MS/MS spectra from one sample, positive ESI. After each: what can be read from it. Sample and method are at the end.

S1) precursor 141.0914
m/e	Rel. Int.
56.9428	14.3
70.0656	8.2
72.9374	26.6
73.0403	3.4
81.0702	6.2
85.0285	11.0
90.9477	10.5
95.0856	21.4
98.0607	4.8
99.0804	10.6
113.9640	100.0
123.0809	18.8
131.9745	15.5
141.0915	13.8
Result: Precursor loses H2O to 123.0809, C2H2O to 99.0804, CH2O2 to 95.0856, C4H8 to 85.0285. Fragment formulas: 123.0809 C8H11O+, 95.0856 C7H11+, 85.0285 C4H5O2+. Ion C8H13O2+, likely [M+H]+ of C8H12O2; structure open. Much of the strong signal is not assigned to this ion. Retention 207 s.

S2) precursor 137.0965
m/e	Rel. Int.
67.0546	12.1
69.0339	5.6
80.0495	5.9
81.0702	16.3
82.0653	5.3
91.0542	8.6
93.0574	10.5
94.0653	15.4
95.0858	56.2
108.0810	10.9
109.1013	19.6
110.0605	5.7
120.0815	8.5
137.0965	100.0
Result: Precursor loses CO to 109.1013, C2H2O to 95.0858, C2H6O to 91.0542, C5H8 to 69.0339. Candidate ion formulas, none certain: C9H13O+ 0.54. If C9H13O+: main product ions: 109.1013 C8H13+, 95.0858 C7H11+, 81.0702 C6H9+, 67.0546 C5H7+. Retention 195 s.

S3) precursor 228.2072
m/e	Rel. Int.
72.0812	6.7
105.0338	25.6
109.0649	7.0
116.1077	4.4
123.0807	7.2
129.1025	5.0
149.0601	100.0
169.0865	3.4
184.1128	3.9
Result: Tentative composition C12H26N3O+. This scan alone may not settle the call. Retention 194 s.

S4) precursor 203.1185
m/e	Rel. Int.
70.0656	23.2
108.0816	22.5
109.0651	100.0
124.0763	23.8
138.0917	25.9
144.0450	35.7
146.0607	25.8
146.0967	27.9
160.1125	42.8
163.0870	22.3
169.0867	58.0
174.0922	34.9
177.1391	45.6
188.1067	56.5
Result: Precursor loses HNCO to 160.1125, C3H9N to 144.0450. Tentative composition C12H15N2O+. This scan alone may not settle the call. Estimated probability 0.87. Retention 213 s.

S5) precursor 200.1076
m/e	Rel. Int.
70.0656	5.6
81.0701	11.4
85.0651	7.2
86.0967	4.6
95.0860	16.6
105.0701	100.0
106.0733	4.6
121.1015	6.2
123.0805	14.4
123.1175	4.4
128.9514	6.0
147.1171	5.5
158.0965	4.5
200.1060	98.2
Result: Low-mass fragments fit 121.1015 C9H13+, 105.0701 C8H9+, 81.0701 C6H9+. Candidate ion formulas, none certain: C13H14NO+ 0.48. Retention 212 s.

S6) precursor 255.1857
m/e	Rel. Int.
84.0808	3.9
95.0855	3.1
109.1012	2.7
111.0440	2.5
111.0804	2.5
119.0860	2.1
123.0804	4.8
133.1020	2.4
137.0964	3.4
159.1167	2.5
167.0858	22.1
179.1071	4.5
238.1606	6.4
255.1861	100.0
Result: Precursor loses NH3 to 238.1606. Assigned ions: 238.1606 C17H20N+, 167.0858 C13H11+, 159.1167 C12H15+, 109.1012 C8H13+, 95.0855 C7H11+, 84.0808 C5H10N+. Tentatively N'-[(4-phenylphenyl)methyl]butane-1,4-diamine, NCCCCNCc1ccc(-c2ccccc2)cc1 (C17H22N2, [M+H]+). Estimated probability 0.56. Retention 208 s.
Candidates for C17H22N2 [M+H]+, with the chance of each: N'-[(4-phenylphenyl)methyl]butane-1,4-diamine, NCCCCNCc1ccc(-c2ccccc2)cc1, p=0.56; N'-(3,3-diphenylpropyl)ethane-1,2-diamine, NCCNCCC(c1ccccc1)c1ccccc1, p=0.04; other, p=0.40

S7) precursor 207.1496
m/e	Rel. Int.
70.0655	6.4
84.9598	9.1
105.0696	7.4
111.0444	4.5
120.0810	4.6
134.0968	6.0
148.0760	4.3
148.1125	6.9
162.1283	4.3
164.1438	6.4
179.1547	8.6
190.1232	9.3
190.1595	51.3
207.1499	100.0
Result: Precursor loses NH3 to 190.1232, CO to 179.1547, HNCO to 164.1438. Ion C12H19N2O+, likely [M+H]+ of C12H18N2O; structure open. Retention 204 s.

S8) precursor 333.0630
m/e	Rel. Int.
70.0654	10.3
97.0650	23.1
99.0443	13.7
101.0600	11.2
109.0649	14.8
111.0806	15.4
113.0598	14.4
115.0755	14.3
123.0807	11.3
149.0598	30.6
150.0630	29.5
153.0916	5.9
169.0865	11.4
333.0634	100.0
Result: [M+Na]+ of C12H14N4O4S, probably Sulfadimethoxine, COc1cc(NS(=O)(=O)c2ccc(N)cc2)nc(OC)n1. Class: Benzene and substituted derivatives. This ion alone may not settle the call. Estimated probability 0.74. Retention 205 s.

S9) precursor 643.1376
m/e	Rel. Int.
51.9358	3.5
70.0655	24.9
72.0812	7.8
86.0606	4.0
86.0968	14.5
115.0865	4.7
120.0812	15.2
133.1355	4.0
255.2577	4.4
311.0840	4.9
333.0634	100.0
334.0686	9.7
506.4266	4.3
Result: Tentative composition C24H28N8NaO8S2+. This scan alone may not settle the call. Estimated probability 0.78. Retention 205 s.

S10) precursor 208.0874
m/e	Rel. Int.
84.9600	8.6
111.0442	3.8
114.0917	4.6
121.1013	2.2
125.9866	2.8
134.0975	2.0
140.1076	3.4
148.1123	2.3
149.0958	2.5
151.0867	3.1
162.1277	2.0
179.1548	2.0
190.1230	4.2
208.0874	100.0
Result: Low-mass fragments fit 148.1123 C10H14N+, 121.1013 C9H13+. Retention 216 s.

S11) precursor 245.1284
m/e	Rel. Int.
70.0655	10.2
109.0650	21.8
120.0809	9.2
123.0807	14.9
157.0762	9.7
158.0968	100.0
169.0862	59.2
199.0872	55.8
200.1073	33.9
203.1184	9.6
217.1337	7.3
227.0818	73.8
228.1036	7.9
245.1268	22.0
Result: Precursor loses CH3NO to 200.1073, C2H6O to 199.0872. Tentative composition C14H17N2O2+. This ion alone may not settle the call. Estimated probability 0.77. Retention 197 s.

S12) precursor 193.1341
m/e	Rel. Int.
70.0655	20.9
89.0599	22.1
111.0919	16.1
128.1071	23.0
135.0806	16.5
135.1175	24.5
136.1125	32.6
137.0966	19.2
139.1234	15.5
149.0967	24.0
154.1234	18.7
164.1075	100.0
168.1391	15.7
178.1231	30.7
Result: Tentative composition C11H17N2O+. Estimated probability 0.56. Retention 196 s.

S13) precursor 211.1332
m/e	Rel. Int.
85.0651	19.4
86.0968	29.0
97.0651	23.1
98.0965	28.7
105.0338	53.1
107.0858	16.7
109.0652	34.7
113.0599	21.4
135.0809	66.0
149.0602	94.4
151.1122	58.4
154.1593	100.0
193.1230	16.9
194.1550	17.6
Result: Precursor loses H2O to 193.1230, C2H4O2 to 151.1122. Low-mass fragments fit 151.1122 C10H15O+, 135.0809 C9H11O+, 109.0652 C7H9O+, 97.0651 C6H9O+, 86.0968 C5H12N+. Retention 212 s.

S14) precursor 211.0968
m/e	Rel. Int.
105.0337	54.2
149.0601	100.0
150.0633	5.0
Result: [M+H]+ of C11H14O4, probably 2-(2-Hydroxyethoxy)ethyl benzoate, O=C(OCCOCCO)c1ccccc1. Class: Benzene and substituted derivatives. Estimated probability 0.76. Retention 193 s.
Candidates for C11H14O4 [M+H]+, with the chance of each: 2-(2-Hydroxyethoxy)ethyl benzoate, O=C(OCCOCCO)c1ccccc1, p=0.76; other, p=0.24

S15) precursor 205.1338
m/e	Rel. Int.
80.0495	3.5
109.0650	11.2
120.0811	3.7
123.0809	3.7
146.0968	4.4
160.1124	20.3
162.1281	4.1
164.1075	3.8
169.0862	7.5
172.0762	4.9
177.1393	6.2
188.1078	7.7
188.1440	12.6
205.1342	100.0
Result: Precursor loses NH3 to 188.1078, CO to 177.1393, HNCO to 162.1281, CH3NO to 160.1124. Assigned ions: 160.1124 C11H14N+, 109.0650 C7H9O+. Tentative composition C12H17N2O+. Estimated probability 0.80. Retention 196 s.

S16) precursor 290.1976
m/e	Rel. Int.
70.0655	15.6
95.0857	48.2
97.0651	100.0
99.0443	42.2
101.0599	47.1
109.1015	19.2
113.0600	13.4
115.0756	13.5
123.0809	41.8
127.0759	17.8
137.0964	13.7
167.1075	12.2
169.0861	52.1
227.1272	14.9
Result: Fragments: 101.0599 C5H9O2+, 97.0651 C6H9O+, 95.0857 C7H11+. Ion C14H28NO5+, likely [M+NH4]+ of C14H24O5; structure open. Estimated probability 0.87. Retention 194 s.

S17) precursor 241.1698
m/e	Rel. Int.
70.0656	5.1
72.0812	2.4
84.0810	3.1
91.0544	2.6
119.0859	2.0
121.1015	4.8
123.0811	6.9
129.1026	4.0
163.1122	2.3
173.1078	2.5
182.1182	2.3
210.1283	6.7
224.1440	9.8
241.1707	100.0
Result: Precursor loses NH3 to 224.1440, CH5N to 210.1283, C5H8 to 173.1078. Assigned ions: 224.1440 C16H18N+, 210.1283 C15H16N+. Ion C16H21N2+, likely [M+H]+ of C16H20N2; structure open. Estimated probability 0.76. Retention 195 s.

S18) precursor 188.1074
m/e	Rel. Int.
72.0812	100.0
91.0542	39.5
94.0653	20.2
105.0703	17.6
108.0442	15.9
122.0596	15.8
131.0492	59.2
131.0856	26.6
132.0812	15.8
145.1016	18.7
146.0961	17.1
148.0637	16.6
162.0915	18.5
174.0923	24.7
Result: Precursor loses C2H2O to 146.0961, HNCO to 145.1016. Main product ions: 174.0923 C11H12NO+, 131.0856 C10H11+, 131.0492 C9H7O+, 94.0653 C6H8N+, 91.0542 C7H7+, 72.0812 C4H10N+. Tentative composition C12H14NO+. Estimated probability 0.85. Retention 210 s.

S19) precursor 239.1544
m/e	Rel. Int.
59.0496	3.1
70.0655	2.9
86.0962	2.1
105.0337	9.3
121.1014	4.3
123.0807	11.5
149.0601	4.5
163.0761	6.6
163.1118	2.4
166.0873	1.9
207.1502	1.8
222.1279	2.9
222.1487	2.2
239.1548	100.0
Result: Precursor loses NH3 to 222.1279. Low-mass fragments fit 121.1014 C9H13+, 86.0962 C5H12N+, 59.0496 C3H7O+. Retention 211 s.

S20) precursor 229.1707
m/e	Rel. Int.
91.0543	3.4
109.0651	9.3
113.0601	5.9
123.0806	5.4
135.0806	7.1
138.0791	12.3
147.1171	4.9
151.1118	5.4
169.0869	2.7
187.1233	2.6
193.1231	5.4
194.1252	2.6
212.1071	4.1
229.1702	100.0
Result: Precursor loses C3H6 to 187.1233. Low-mass fragments fit 147.1171 C11H15+, 91.0543 C7H7+. Retention 208 s.

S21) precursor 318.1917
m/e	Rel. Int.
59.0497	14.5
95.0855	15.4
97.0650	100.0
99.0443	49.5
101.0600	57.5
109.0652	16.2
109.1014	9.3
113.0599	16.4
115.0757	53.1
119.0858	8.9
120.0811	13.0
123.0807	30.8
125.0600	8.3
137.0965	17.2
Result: Main product ions: 115.0757 C6H11O2+, 101.0600 C5H9O2+, 99.0443 C5H7O2+, 97.0650 C6H9O+. Ion C15H28NO6+, likely [M+NH4]+ of C15H24O6; structure open. Estimated probability 0.89. Retention 210 s.
Candidates for C15H24O6 [M+NH4]+, with the chance of each: CC=COC1C(C2COC(C)(C)O2)OC2OC(C)(C)OC21, p=0.11; other, p=0.89

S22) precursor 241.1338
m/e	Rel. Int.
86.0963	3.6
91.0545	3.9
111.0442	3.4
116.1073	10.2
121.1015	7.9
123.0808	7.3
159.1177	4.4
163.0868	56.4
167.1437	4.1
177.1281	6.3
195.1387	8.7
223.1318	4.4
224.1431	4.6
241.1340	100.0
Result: Precursor loses C6H6 to 163.0868. Peaks explained: 163.0868 C9H11N2O+, 159.1177 C12H15+, 123.0808 C8H11O+, 121.1015 C9H13+, 91.0545 C7H7+, 86.0963 C5H12N+. Ion C15H17N2O+, likely [M+H]+ of C15H16N2O; structure open. Estimated probability 0.87. Retention 217 s.

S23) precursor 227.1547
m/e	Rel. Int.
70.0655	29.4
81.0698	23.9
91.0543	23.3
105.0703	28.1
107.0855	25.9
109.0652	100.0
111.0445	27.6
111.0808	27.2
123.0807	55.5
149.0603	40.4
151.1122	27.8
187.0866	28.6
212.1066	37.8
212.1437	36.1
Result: Tentative composition C15H19N2+. This scan alone may not settle the call. Much of the strong signal is not assigned to this ion. Retention 195 s.

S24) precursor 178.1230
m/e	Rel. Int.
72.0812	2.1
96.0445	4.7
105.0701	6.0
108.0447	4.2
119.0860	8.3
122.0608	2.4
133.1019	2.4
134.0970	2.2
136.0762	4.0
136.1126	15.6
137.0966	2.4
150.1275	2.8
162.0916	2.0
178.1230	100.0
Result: Precursor loses CO to 150.1275, C2H2O to 136.1126, C3H6 to 136.0762, CH3NO to 133.1019. Assigned ions: 136.1126 C9H14N+, 119.0860 C9H11+. Ion C11H16NO+, likely [M+H]+ of C11H15NO; structure open. Estimated probability 0.86. Retention 206 s.

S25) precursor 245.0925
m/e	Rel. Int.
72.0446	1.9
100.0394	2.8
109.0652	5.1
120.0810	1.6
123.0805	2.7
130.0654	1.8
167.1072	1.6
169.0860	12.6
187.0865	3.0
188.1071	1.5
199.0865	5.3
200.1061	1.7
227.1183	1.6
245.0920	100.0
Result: Precursor loses CH2O2 to 199.0865. Main product ions: 199.0865 C12H11N2O+, 187.0865 C11H11N2O+, 130.0654 C9H8N+, 109.0652 C7H9O+, 100.0394 C4H6NO2+, 72.0446 C3H6NO+. Ion formula C13H13N2O3+; adduct and structure open. Retention 203 s.

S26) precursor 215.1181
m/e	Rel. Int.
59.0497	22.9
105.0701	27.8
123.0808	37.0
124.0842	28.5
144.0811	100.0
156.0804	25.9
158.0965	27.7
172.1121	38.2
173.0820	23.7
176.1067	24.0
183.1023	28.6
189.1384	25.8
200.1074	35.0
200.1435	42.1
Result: Precursor loses HNCO to 172.1121. Main product ions: 172.1121 C12H14N+, 144.0811 C10H10N+, 123.0808 C8H11O+, 105.0701 C8H9+. Tentative composition C13H15N2O+. Estimated probability 0.53. Retention 206 s.
Candidates for C13H14N2O [M+H]+, with the chance of each: 2-acetyl-1,2,3,4-tetrahydro-beta-carboline, CC(=O)N1CCc2c([nH]c3ccccc23)C1, p=0.13; other, p=0.87

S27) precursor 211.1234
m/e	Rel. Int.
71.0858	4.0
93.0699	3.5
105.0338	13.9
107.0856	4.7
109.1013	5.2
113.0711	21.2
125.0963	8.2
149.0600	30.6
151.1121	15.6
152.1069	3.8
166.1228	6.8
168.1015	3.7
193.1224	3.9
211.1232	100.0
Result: Tentative composition C14H15N2+. The call may need more than this one scan. Retention 196 s.

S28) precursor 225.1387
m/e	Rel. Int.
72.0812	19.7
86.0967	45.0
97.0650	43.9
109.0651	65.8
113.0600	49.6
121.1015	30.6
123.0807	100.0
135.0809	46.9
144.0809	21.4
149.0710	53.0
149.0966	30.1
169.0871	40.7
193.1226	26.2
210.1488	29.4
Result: Low-mass fragments fit 144.0809 C10H10N+, 86.0967 C5H12N+, 72.0812 C4H10N+. Retention 208 s.

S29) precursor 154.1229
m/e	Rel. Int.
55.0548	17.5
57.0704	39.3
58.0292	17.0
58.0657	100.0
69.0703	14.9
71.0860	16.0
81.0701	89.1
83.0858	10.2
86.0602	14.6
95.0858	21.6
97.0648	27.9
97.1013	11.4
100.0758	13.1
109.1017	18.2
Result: Precursor loses CH3NO to 109.1017, C5H8 to 86.0602. Fragments: 109.1017 C8H13+, 97.0648 C6H9O+, 95.0858 C7H11+, 81.0701 C6H9+, 58.0657 C3H8N+, 57.0704 C4H9+. Ion C9H16NO+, likely [M+H]+ of C9H15NO; structure open. Estimated probability 0.77. Retention 203 s.

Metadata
Source: Homo sapiens
Instrument: Q Exactive
Treatment: hydrogen peroxide bleaching
Method: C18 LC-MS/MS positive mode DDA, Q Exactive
Material: tooth crown (enamel and dentin)
Title: phase 3 300 human teeth samples
Repository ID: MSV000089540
